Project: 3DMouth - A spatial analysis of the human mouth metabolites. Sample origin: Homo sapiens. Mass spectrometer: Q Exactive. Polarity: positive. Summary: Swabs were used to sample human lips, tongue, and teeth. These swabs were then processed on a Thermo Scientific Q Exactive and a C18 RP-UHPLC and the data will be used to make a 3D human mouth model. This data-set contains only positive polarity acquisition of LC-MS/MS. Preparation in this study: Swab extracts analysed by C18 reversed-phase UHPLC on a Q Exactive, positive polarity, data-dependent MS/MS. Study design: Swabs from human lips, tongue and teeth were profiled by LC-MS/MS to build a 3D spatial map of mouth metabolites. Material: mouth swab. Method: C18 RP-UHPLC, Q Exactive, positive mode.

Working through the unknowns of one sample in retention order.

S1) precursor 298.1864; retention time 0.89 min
strong (>30%): 136.062 254.971 89.060 [C4H9O2+]
medium (5-30%): 103.077 [C5H11O2+ (C7H17NO5 lost)] 87.045 [C4H7O2+] 133.088 235.120 [C10H19O6+ (C2H9NO lost)] 253.130 [C10H21O7+ (C2H7N lost)] 103.040 [C4H7O3+ (C8H21NO4 lost)] 131.072 149.073 109.077 123.093 253.887 210.089 228.893 151.087 109.103 [C8H13+ (C4H15NO7 lost)]
weak (<5%): 82.044
What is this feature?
Ion formula probably C12H28NO7+. A better scan would help confirm this.

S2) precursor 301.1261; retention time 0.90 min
strong (>30%): 301.126 [C13H18N4NaO3+ (precursor)] 102.092 [C5H12NO+ (C8H6N3NaO2 lost)]
medium (5-30%): 136.062 123.117 [C9H15+ (C4H3N4NaO3 lost)] 214.059 [C9H9N3NaO2+ (C4H9NO lost)] 177.067 203.026
weak (<5%): 268.894 178.073 148.063 128.108 84.082 155.071 164.059 239.188 246.084 204.781
What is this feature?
C13H18N4NaO3+; most likely C13H18N4O3 as [M+Na]+. No structure assigned. This ion alone may not settle the call.

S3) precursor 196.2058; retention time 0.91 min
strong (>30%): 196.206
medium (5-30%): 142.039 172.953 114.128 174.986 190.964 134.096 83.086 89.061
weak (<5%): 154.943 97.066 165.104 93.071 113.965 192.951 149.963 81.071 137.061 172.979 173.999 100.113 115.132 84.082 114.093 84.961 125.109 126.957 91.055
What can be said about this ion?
Composition C13H26N+; not identified further.

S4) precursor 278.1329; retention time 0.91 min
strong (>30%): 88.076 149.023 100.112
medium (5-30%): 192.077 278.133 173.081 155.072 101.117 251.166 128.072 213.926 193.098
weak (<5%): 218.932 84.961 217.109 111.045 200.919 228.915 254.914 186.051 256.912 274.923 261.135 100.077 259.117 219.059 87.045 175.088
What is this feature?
Fragments with one fitting formula: 100.112 C6H14N+, 88.076 C4H10NO+.

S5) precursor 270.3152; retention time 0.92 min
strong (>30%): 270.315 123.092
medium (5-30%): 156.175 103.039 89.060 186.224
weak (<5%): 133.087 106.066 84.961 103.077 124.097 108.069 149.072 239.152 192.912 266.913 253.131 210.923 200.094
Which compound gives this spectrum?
Ion formula probably C18H40N+. A better scan would help confirm this.

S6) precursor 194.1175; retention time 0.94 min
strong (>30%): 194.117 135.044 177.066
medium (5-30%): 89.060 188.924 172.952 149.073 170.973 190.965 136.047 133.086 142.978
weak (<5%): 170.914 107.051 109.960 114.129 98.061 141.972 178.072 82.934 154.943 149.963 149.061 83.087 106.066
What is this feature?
Composition C11H16NO2+; not identified further.

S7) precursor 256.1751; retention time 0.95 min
strong (>30%): 89.060 [C4H9O2+ (piece *CCOCCO)] 239.149 [C10H23O6+ (NH3 lost)] 133.086
medium (5-30%): 177.112 [C8H17O4+ (piece *CCOCCOCCOCCO)] 240.152 140.068 151.088 151.098
weak (<5%): 90.064 195.125 134.091 107.072 234.955 84.961 123.118
What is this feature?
Likely pentaethylene glycol, OCCOCCOCCOCCOCCO (C10H22O6, [M+NH4]+). Likely class: Organooxygen compounds.
Candidates for C10H22O6 [M+NH4]+, with the chance of each: pentaethylene glycol, OCCOCCOCCOCCOCCO 0.90 | not listed 0.10

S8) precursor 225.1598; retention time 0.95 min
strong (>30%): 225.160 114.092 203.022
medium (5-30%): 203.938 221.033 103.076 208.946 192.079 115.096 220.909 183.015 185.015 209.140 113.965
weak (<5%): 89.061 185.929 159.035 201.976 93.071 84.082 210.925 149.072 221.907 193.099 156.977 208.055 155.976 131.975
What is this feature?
Ion formula probably C12H21N2O2+.

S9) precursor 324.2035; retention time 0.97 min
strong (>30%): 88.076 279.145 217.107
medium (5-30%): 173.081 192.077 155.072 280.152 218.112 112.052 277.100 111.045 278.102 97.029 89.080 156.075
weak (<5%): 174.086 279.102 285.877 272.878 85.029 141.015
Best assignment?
Neutral losses: C2H7N to 279.145. Fragments with one fitting formula: 111.045 C6H7O2+, 97.029 C5H5O2+, 88.076 C4H10NO+.

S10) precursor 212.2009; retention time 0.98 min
strong (>30%): 212.201 [C13H26NO+ (precursor)]
medium (5-30%): 114.128 [C7H16N+ (C6H10O lost)] 88.076 [C4H10NO+ (C9H16 lost)] 130.124 81.071 [C6H9+ (C7H17NO lost)] 90.056
weak (<5%): 83.086 [C6H11+ (C7H15NO lost)] 193.931 114.067 188.926 97.066 [C6H9O+ (C7H17N lost)] 203.940 172.954 155.072 115.132 84.961 195.114 201.925 81.067 142.983 105.085
Identity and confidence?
C13H26NO+; most likely C13H25NO as [M+H]+. No structure assigned. A better scan would help confirm this.

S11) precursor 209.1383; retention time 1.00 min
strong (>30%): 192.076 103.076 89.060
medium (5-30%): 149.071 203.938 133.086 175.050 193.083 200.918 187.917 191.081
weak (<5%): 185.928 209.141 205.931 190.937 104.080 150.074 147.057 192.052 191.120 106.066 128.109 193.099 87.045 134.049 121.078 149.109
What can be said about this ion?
Composition C9H21O5+; not identified further. Some main peaks are unassigned, so the spectrum may be mixed.

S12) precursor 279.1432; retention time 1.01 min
strong (>30%): 88.076 [C4H10NO+ (C9H9N3O2 lost)] 149.023 [C8H5O3+ (C5H14N4 lost)]
medium (5-30%): 219.076 [C11H11N2O3+ (C2H8N2 lost)] 192.077 [C9H10N3O2+ (C4H9NO lost)] 193.097 [C10H13N2O2+ (C3H6N2O lost)] 89.060 237.090 128.072 [C6H10NO2+ (C7H9N3O lost)] 136.063 200.921 228.917 107.072 [C4H11O3+ (C9H8N4 lost)]
weak (<5%): 173.082 155.071 149.071 219.058 175.052 271.016 89.080 246.928 251.165 218.930 274.923 217.108 253.006 262.122 256.911 84.961
What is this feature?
C13H19N4O3+; most likely C13H18N4O3 as [M+H]+. No structure assigned.

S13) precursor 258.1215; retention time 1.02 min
strong (>30%): 258.122 [C12H17N3NaO2+ (precursor)] 155.070 87.045 [C4H7O2+ (C8H10N3Na lost)]
medium (5-30%): 114.093 140.070 [C7H10NO2+ (C5H7N2Na lost)] 215.094 89.061 151.088 123.118 [C9H15+ (C3H2N3NaO2 lost)] 234.954 111.045 [C6H7O2+ (C6H10N3Na lost)] 90.064 235.879 99.045 [C5H7O2+ (C7H10N3Na lost)] 99.013
weak (<5%): 163.997 86.035
What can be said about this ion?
C12H17N3NaO2+; most likely C12H17N3O2 as [M+Na]+. No structure assigned. This ion alone may not settle the call.

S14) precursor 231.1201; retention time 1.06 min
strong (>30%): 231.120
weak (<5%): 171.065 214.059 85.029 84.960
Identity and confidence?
Ion formula probably C9H20NaO5+. A better scan would help confirm this.

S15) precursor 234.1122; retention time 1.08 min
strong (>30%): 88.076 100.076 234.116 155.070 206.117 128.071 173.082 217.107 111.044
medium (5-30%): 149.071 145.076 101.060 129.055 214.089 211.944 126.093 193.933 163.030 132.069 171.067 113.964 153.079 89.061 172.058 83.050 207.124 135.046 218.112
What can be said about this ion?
Ranked ion formulas (unconfirmed): C13H16NO3+, score 0.86. If right, neutral C13H15NO3, [M+H]+. Under C13H16NO3+: assigned ions: 206.117 C12H16NO2+, 135.046 C8H7O2+, 129.055 C6H9O3+, 128.071 C6H10NO2+, 111.044 C6H7O2+, 101.060 C5H9O2+, 100.076 C5H10NO+, 88.076 C4H10NO+, 83.050 C5H7O+. Neutral losses: CO to 206.117.

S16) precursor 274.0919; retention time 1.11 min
strong (>30%): 274.092 [C10H13N5NaO3+ (precursor)] 214.058 [C9H9N3NaO2+ (CH4N2O lost)] 257.068 188.082 [C10H10N3O+ (H3N2NaO2 lost)]
medium (5-30%): 85.029 [C4H5O2+ (C6H8N5NaO lost)] 114.092 [C6H12NO+ (C4HN4NaO2 lost)] 231.088 232.930 247.051 84.961 155.071 203.025 113.965 100.077 [C5H10NO+ (C5H3N4NaO2 lost)] 182.001
weak (<5%): 115.897
Which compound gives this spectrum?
C10H13N5NaO3+; most likely C10H13N5O3 as [M+Na]+. No structure assigned. This ion alone may not settle the call.

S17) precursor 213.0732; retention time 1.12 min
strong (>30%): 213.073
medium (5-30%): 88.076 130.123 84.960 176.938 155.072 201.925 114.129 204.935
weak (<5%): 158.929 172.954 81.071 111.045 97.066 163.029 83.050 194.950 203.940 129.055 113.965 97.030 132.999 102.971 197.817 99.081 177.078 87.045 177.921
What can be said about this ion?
Ion formula probably C8H14NaO5+. A better scan would help confirm this.

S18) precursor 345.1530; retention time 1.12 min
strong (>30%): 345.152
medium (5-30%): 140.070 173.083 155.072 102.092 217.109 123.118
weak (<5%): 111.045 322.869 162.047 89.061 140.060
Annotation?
Composition C14H26NaO8+; not identified further. This ion alone may not settle the call.

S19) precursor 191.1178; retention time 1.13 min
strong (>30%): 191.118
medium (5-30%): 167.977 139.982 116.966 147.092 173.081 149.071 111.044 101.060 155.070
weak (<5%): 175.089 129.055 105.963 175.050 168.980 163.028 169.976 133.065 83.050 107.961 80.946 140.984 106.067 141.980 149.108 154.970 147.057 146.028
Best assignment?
Ion formula probably C11H15N2O+. A better scan would help confirm this.
